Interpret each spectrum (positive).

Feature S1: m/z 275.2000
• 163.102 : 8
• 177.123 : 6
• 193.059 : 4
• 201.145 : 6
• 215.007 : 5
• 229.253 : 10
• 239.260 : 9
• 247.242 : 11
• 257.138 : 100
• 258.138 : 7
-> Tentative composition C16H28NaO2+. Another ion of the same compound would help confirm this. Much of the strong signal is not assigned to this ion. It comes off at 0.7 min.

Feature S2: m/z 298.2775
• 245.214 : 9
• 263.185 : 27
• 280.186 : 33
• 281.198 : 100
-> Ion formula C18H36NO2+; adduct and structure open. A better scan would help confirm this. Much of the strong signal is not assigned to this ion. It comes off at 0.7 min.

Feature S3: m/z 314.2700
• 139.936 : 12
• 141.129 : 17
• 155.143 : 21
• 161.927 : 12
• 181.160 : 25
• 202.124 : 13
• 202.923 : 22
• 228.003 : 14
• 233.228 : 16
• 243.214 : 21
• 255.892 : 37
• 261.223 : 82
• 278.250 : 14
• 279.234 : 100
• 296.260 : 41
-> Mass differences fit H2O to 296.260. Low-mass fragments fit 141.129 C9H17O+. Formula: undetermined. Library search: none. It comes off at 0.9 min.

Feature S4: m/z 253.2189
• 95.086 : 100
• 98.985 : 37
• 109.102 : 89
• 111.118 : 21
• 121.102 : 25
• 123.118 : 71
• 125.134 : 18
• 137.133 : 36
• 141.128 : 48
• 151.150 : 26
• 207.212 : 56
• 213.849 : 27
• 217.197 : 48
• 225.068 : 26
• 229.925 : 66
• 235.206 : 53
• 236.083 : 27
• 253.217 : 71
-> Mass differences fit 2 H2O to 217.197, CH2O2 to 207.212. Ranked ion formulas (unconfirmed): C16H29O2+ (67% of fragment height). If C16H29O2+: main product ions: 217.197 C16H25+, 207.212 C15H27+, 151.150 C11H19+, 141.128 C9H17O+, 137.133 C10H17+, 125.134 C9H17+, 123.118 C9H15+, 121.102 C9H13+, 111.118 C8H15+, 109.102 C8H13+, 95.086 C7H11+. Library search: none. It comes off at 1.0 min.

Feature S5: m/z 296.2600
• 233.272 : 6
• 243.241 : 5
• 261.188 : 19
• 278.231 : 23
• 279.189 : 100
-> Ion formula C18H34NO2+; adduct and structure open. A better scan would help confirm this. Much of the strong signal is not assigned to this ion. It comes off at 1.1 min.

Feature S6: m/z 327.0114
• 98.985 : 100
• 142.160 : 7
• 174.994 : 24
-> Tentative composition C9H19Cl3O4P+. It comes off at 1.2 min.
Chance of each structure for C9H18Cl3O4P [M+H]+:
  Tris(1-chloro-2-propyl)phosphate, CC(CCl)OP(=O)(OC(C)CCl)OC(C)CCl 0.30
  something else 0.70

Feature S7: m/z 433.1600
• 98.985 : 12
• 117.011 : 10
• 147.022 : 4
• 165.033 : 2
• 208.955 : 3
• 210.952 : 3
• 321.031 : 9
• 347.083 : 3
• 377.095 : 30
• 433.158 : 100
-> Tentative composition C19H31O7P2+. It comes off at 1.6 min.
Fragment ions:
  m/z 98.985 H4O4P+
  m/z 147.022 C5H8O3P+
  m/z 165.033 C5H10O4P+
  m/z 321.031 C11H15O7P2+
  m/z 347.083 C14H21O6P2+ (C5H10O lost)
  m/z 377.095 C15H23O7P2+ (C4H8 lost)
  m/z 433.158 C19H31O7P2+ (precursor)
Chance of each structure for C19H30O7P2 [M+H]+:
  CC(C)(C)c1ccc(OP2(=O)OCC3(COP(=O)(O)C3)CO2)c(C(C)(C)C)c1 (in silico) 0.16
  something else 0.84

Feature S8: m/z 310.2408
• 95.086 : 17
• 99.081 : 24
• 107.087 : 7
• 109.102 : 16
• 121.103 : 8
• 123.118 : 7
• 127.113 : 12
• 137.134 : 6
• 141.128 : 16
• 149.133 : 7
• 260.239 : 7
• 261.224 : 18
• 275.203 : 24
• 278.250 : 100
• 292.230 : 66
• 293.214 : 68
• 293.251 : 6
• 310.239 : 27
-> Ion formula C18H32NO3+; adduct and structure open. It comes off at 1.6 min.
Fragment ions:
  m/z 95.086 C7H11+
  m/z 99.081 C6H11O+
  m/z 107.087 C8H11+
  m/z 109.102 C8H13+
  m/z 121.103 C9H13+
  m/z 123.118 C9H15+
  m/z 127.113 C8H15O+
  m/z 137.134 C10H17+
  m/z 141.128 C9H17O+
  m/z 149.133 C11H17+
  m/z 275.203 C18H27O2+ (H2O + NH3 lost)
  m/z 292.230 C18H30NO2+ (H2O lost)
  m/z 293.214 C18H29O3+ (NH3 lost)
  m/z 310.239 C18H32NO3+ (precursor)

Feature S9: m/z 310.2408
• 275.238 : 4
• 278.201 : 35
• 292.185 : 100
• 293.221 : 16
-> Ion formula C18H32NO3+; adduct and structure open. A better scan would help confirm this. Much of the strong signal is not assigned to this ion. It comes off at 1.6 min.

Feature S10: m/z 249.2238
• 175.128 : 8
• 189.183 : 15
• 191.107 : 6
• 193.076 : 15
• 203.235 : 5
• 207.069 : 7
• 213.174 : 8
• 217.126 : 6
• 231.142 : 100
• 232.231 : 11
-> Tentative composition C17H29O+. A better scan would help confirm this. Much of the strong signal is not assigned to this ion. It comes off at 1.9 min.

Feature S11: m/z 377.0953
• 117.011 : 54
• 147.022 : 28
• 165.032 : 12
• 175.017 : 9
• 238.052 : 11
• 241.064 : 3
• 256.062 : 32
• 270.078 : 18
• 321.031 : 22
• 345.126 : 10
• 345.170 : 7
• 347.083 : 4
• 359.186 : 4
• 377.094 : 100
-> Likely calcium adduct ion: CaC17H21O7+. It comes off at 1.9 min.

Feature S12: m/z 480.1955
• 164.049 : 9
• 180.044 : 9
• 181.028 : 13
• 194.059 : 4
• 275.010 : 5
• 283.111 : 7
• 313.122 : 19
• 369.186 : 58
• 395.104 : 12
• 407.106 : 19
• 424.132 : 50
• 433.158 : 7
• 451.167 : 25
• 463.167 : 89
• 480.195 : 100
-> Mass differences fit NH3 to 463.167, C4H8 to 424.132. Formula: undetermined. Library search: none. It comes off at 2.0 min.

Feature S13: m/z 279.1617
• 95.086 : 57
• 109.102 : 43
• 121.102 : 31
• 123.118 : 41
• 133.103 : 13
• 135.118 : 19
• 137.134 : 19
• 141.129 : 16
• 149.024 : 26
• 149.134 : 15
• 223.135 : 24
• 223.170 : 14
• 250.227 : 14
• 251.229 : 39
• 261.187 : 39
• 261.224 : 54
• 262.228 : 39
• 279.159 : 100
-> Tentative composition C16H23O4+. It comes off at 2.0 min.
Fragment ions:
  m/z 95.086 C7H11+
  m/z 109.102 C8H13+
  m/z 121.102 C9H13+
  m/z 123.118 C9H15+
  m/z 133.103 C10H13+
  m/z 135.118 C10H15+
  m/z 137.134 C10H17+
  m/z 141.129 C9H17O+
  m/z 149.024 C8H5O3+
  m/z 149.134 C11H17+
  m/z 223.135 C13H19O3+ (C3H4O lost)
  m/z 223.170 C14H23O2+ (C2O2 lost)
  m/z 279.159 C16H23O4+ (precursor)

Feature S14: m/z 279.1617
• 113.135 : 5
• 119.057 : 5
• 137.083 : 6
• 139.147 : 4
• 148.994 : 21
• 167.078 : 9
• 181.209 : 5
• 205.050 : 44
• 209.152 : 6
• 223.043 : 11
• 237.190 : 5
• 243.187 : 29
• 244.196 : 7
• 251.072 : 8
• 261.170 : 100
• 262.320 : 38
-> Tentative composition C16H23O4+. A better scan would help confirm this. Much of the strong signal is not assigned to this ion. It comes off at 2.1 min.

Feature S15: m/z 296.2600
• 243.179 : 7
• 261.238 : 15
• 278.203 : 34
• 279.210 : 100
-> Ion formula C18H34NO2+; adduct and structure open. A better scan would help confirm this. Much of the strong signal is not assigned to this ion. It comes off at 2.2 min.

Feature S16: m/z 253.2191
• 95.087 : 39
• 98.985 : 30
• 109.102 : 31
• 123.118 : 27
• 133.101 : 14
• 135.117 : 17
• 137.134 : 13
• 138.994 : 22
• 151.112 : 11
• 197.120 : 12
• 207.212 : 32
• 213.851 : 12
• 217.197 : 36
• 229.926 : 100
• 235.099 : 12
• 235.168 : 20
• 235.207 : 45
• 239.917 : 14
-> Mass differences fit 2 H2O to 217.197, CH2O2 to 207.212. Low-mass fragments fit 137.134 C10H17+, 123.118 C9H15+, 95.087 C7H11+. Formula: undetermined. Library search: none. It comes off at 3.0 min.

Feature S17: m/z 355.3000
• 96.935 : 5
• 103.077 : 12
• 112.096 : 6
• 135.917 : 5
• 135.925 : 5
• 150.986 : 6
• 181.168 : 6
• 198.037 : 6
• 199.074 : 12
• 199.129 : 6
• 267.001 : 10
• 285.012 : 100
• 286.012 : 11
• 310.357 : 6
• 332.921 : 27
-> Reads as siloxane background ion. It comes off at 3.1 min.

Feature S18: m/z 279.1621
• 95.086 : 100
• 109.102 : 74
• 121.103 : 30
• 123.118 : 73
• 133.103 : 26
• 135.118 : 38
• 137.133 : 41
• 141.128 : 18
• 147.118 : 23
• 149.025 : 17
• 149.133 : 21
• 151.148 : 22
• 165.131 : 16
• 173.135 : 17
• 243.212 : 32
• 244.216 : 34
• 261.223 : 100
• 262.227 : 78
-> C16H23O4+; most likely C16H22O4 as [M+H]+. No structure assigned. It comes off at 3.1 min.
Fragment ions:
  m/z 95.086 C7H11+
  m/z 109.102 C8H13+
  m/z 121.103 C9H13+
  m/z 123.118 C9H15+
  m/z 133.103 C10H13+
  m/z 135.118 C10H15+
  m/z 137.133 C10H17+
  m/z 141.128 C9H17O+
  m/z 147.118 C11H15+
  m/z 149.025 C8H5O3+
  m/z 149.133 C11H17+
Chance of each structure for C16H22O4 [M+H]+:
  Dibutyl phthalate, CCCCOC(=O)c1ccccc1C(=O)OCCCC 0.14
  Diisobutyl phthalate, CC(C)COC(=O)c1ccccc1C(=O)OCC(C)C 0.11
  MEHP, CCCCC(CC)COC(=O)c1ccccc1C(=O)O 0.04
  Octyl hydrogen phthalate, CCCCCCCCOC(=O)c1ccccc1C(=O)O 0.03
  something else 0.68

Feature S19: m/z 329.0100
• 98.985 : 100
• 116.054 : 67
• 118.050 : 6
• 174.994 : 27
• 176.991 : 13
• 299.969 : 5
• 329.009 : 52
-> Reads as inorganic or metal-containing ion. A better scan would help confirm this. It comes off at 3.3 min.

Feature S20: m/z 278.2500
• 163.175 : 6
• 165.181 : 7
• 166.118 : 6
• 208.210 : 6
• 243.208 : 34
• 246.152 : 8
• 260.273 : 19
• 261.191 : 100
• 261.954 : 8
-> Ion formula C18H32NO+; adduct and structure open. A better scan would help confirm this. Much of the strong signal is not assigned to this ion. It comes off at 3.3 min.

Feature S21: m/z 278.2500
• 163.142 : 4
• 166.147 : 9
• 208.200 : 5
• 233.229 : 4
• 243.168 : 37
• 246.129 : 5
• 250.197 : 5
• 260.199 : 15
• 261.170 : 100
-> Ion formula C18H32NO+; adduct and structure open. A better scan would help confirm this. Much of the strong signal is not assigned to this ion. It comes off at 3.4 min.

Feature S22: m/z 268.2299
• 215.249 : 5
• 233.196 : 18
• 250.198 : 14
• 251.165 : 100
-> Ion formula C16H30NO2+; adduct and structure open. A better scan would help confirm this. Much of the strong signal is not assigned to this ion. It comes off at 3.4 min.

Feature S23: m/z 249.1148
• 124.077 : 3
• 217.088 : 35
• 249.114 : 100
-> Tentative composition C14H17O4+. It comes off at 3.7 min.
Fragment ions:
  m/z 217.088 C13H13O3+ (CH4O lost)
  m/z 249.114 C14H17O4+ (precursor)

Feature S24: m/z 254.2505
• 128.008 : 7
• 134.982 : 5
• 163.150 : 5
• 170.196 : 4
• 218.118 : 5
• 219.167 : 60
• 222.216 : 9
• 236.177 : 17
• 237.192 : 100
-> Ion formula C16H32NO+; adduct and structure open. A better scan would help confirm this. Much of the strong signal is not assigned to this ion. It comes off at 4.0 min.

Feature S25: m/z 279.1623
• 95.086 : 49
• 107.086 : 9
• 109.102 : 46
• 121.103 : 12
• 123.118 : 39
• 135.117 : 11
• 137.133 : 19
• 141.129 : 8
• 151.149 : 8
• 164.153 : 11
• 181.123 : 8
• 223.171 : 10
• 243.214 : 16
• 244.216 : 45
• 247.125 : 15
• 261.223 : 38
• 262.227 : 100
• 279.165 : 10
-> C16H23O4+; most likely C16H22O4 as [M+H]+. No structure assigned. It comes off at 4.4 min.

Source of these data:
Sample origin: Mus musculus
Acquired on: LTQ Orbitrap Velos
Preparation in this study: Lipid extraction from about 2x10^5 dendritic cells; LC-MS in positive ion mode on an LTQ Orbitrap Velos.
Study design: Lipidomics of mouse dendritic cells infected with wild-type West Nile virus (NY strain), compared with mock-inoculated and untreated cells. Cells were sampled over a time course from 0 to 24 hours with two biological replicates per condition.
Material: dendritic cells
Time: 24 h
Treatment: West Nile virus wild type (WNV-NY)
Method: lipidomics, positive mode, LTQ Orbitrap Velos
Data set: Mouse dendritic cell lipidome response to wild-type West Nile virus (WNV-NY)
